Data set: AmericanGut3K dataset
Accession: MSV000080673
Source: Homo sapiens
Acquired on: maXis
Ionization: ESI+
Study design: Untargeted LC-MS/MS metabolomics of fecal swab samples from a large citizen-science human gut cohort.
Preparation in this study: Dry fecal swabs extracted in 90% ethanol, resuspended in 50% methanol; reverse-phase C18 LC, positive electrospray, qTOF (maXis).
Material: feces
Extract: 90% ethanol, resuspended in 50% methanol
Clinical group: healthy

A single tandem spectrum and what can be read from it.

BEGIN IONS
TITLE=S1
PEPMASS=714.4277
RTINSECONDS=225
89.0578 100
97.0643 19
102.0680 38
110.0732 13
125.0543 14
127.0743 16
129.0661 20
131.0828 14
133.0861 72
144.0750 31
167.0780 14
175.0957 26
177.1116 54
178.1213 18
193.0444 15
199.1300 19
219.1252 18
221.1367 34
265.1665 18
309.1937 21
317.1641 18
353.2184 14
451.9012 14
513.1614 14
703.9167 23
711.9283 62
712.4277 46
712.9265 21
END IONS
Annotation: Ion formula probably C33H64NO15+.
